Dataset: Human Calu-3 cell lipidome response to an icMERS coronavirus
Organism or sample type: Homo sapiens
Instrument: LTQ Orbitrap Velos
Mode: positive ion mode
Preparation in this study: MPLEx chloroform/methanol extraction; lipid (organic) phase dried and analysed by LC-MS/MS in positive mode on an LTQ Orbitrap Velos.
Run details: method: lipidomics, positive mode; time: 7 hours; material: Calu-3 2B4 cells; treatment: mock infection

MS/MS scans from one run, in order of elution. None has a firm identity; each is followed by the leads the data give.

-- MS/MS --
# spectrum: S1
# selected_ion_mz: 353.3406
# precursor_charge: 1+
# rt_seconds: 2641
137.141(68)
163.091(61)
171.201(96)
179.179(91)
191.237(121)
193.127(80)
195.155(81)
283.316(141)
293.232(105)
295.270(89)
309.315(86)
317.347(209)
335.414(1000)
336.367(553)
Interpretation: Composition C23H45O2+; not identified further. This scan alone may not settle the call. Much of the strong signal is not assigned to this ion.

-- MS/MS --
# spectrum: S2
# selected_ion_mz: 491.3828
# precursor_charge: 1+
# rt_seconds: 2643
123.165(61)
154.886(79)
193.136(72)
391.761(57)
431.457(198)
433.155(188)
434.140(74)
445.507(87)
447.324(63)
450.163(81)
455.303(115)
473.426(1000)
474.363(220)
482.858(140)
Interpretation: Ion formula probably C29H51N2O4+. This scan alone may not settle the call.

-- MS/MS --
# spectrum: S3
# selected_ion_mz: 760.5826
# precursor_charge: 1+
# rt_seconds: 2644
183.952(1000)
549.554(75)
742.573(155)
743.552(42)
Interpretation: Ion formula probably C42H83NO8P+. Much of the strong signal is not assigned to this ion.

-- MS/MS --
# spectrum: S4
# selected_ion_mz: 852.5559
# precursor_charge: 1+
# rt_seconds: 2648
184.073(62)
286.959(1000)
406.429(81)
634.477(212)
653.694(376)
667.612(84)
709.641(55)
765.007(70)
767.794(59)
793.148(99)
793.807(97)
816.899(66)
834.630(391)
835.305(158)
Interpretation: Ion formula probably C43H83NO13P+. This ion alone may not settle the call.

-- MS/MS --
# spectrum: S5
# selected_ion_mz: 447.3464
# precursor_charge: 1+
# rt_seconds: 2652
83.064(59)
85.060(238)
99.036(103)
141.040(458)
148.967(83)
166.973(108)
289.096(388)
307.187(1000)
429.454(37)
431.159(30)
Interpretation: Ion formula probably C28H47O4+. This scan alone may not settle the call. Much of the strong signal is not assigned to this ion.

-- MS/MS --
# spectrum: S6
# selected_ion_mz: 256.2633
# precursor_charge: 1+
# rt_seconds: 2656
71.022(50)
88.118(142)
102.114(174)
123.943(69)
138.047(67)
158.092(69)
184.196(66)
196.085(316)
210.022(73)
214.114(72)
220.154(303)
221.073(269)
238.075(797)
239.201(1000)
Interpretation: Ion formula probably C16H34NO+. This scan alone may not settle the call. Much of the strong signal is not assigned to this ion.

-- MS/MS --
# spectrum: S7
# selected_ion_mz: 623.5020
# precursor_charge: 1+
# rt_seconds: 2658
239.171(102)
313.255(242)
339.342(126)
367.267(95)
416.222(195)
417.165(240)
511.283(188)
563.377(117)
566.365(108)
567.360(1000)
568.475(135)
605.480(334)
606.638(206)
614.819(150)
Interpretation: Composition C41H67O4+; not identified further. This scan alone may not settle the call.

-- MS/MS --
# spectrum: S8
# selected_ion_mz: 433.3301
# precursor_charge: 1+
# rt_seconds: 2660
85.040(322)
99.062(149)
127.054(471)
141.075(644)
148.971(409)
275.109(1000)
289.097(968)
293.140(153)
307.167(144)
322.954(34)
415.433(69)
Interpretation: Ion formula probably C27H45O4+. This scan alone may not settle the call. Much of the strong signal is not assigned to this ion.

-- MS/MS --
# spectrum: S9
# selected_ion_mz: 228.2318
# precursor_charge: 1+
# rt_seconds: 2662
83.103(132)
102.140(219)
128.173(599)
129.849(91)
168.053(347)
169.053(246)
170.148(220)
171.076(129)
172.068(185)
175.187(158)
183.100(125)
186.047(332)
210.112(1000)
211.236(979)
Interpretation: Ion formula probably C14H30NO+. This scan alone may not settle the call. Much of the strong signal is not assigned to this ion.

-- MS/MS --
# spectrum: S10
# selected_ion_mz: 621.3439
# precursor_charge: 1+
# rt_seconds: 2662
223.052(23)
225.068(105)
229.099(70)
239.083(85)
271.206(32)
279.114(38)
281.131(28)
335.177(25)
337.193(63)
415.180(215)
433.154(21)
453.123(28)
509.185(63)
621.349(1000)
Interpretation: Candidate ion formulas, none certain: C34H55O6P2+ (82% of fragment height).

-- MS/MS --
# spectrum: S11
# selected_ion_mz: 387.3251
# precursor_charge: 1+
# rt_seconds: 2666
95.050(63) (C6H7O+)
97.047(118)
105.017(180)
109.042(51)
111.083(66)
123.091(60)
137.045(86)
151.045(55)
153.040(32)
249.303(102)
267.231(1000) (C17H31O2+ (loss of C9H12))
369.366(96)
Interpretation: Composition C26H43O2+; not identified further. This scan alone may not settle the call. Confidence 0.91.
Candidates for C26H42O2 [M+H]+, with the chance of each: 2-phenylethenyl octadecanoate, CCCCCCCCCCCCCCCCCC(=O)OC=Cc1ccccc1 (15%); other (85%)

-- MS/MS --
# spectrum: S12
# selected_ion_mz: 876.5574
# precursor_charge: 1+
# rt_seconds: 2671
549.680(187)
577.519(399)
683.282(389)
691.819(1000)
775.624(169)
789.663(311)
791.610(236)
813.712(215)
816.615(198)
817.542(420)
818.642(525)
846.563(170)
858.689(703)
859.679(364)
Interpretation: Ion formula probably C45H83NO13P+. Much of the strong signal is not assigned to this ion.

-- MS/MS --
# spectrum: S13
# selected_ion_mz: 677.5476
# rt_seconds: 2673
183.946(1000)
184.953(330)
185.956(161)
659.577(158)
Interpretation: Reads as inorganic or metal-containing ion. Confidence 0.80.

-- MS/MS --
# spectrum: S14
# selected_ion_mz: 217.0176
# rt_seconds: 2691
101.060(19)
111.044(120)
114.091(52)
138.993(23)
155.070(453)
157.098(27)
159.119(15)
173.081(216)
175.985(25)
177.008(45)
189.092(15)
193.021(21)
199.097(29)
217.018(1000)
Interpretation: Small ions: 111.044 C6H7O2+.

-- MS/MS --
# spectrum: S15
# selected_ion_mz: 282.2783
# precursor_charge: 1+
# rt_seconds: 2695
95.085(82) (C7H11+ (loss of C11H25NO))
97.101(131) (C7H13+ (loss of C11H23NO))
109.101(75) (C8H13+ (loss of C10H23NO))
111.117(92) (C8H15+ (loss of C10H21NO))
114.091(107) (C6H12NO+ (loss of C12H24))
121.101(75) (C9H13+ (loss of C9H23NO))
128.107(83) (C7H14NO+ (loss of C11H22))
135.117(114) (C10H15+ (loss of C8H21NO))
142.123(66) (C8H16NO+ (loss of C10H20))
149.133(106) (C11H17+ (loss of C7H19NO))
163.148(72)
247.242(356) (C18H31+ (loss of H2O + NH3))
265.253(318) (C18H33O+ (loss of NH3))
282.279(1000) (C18H36NO+ (precursor))
Interpretation: A weak lead: FA 18:1 amide, C18H35NO, [M+H]+. Confidence 0.61.

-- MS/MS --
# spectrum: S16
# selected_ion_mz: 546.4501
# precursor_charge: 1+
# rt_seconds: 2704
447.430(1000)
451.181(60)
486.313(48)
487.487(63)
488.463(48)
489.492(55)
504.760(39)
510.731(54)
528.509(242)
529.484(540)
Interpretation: Composition C34H60NO4+; not identified further. This scan alone may not settle the call.

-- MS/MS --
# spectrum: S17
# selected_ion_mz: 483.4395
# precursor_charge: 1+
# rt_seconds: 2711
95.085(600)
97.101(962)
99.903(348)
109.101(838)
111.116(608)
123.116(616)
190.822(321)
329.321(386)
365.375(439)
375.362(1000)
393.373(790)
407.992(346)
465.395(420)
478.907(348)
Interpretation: Ion formula probably C30H59O4+.

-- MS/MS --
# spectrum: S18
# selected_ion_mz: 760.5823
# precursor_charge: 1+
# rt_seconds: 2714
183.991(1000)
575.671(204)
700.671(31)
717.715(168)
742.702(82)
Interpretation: Composition C42H83NO8P+; not identified further. This scan alone may not settle the call.

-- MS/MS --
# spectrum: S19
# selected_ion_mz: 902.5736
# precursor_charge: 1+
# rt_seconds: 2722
286.969(1000) (C5H6NO11P+•)
455.453(210)
456.390(196)
469.393(244) (C31H51NO2+•)
470.407(261)
639.646(64) (C45H83O+)
647.443(41) (C38H64O6P+)
709.057(36)
817.598(178)
885.679(58)
Interpretation: Ion formula probably C47H85NO13P+. This ion alone may not settle the call. Confidence 0.64.

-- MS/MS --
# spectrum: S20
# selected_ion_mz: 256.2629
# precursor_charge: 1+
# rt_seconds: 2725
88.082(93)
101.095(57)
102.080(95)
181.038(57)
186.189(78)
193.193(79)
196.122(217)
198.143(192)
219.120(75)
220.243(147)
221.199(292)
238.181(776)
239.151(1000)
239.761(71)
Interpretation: Ion formula probably C16H34NO+. This scan alone may not settle the call. Much of the strong signal is not assigned to this ion.

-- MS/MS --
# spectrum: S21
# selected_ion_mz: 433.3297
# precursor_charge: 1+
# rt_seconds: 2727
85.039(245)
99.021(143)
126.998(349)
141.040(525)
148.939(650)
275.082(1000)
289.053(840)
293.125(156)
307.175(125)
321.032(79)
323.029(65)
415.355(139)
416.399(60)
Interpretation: Ion formula probably C27H45O4+. This scan alone may not settle the call. Much of the strong signal is not assigned to this ion.

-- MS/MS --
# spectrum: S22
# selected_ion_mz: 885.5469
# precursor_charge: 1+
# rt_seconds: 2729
369.335(50) (C23H45O3+)
625.557(1000) (C42H73O3+)
800.509(38)
867.646(37)
Interpretation: Ion C47H82O13P+, likely [M+H]+ of C47H81O13P; structure open. Class: Glycerophospholipids. This scan alone may not settle the call. Confidence 0.92.

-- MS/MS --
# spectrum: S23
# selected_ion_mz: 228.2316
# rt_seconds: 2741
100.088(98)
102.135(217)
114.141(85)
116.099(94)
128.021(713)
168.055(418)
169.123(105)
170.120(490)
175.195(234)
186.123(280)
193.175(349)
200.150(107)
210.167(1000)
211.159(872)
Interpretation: Ion formula probably C14H30NO+. Much of the strong signal is not assigned to this ion.

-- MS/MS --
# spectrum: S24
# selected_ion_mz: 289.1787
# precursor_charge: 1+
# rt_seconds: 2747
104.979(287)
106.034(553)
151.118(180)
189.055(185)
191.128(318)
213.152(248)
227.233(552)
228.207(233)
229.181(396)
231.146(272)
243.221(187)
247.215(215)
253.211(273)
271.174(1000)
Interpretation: Ion formula probably C18H25O3+. Much of the strong signal is not assigned to this ion.

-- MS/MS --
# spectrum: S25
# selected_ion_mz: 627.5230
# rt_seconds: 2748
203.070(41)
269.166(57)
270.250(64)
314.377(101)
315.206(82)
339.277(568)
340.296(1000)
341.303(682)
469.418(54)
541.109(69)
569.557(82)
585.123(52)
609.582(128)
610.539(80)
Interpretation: Ion formula probably C41H69O4+. What was isolated is the M+2 isotope of that ion.

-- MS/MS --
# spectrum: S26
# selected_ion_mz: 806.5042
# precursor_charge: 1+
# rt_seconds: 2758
241.134(84) (C15H17N2O+)
370.212(540)
588.440(1000)
589.408(49)
Interpretation: Ion C48H69N3NaO6+, likely [M+Na]+ of C48H69N3O6; structure open. Class: Benzene and substituted derivatives. This scan alone may not settle the call. Confidence 0.75.
Candidates for C48H69N3O6 [M+Na]+, with the chance of each: Irganox 3114, CC(C)(C)c1cc(Cn2c(=O)n(Cc3cc(C(C)(C)C)c(O)c(C(C)(C)C)c3)c(=O)n(Cc3cc(C(C)(C)C)c(O)c(C(C)(C)C)c3)c2=O)cc(C(C)(C)C)c1O (30%); other (70%)

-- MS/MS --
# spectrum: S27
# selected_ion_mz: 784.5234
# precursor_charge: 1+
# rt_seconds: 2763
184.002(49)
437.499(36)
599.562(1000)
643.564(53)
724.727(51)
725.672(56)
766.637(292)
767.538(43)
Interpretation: Ion formula probably C48H70N3O6+. This ion alone may not settle the call. Much of the strong signal is not assigned to this ion.

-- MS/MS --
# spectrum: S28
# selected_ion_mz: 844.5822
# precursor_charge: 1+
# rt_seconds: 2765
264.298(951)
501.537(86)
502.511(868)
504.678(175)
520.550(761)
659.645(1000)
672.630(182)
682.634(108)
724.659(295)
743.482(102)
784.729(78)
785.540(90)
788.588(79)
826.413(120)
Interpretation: Ion formula probably C49H83NO8P+.

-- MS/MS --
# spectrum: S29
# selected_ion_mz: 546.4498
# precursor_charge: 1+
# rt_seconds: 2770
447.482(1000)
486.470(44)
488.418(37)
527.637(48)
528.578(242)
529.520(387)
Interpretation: Ion formula probably C34H60NO4+. This scan alone may not settle the call. Much of the strong signal is not assigned to this ion.
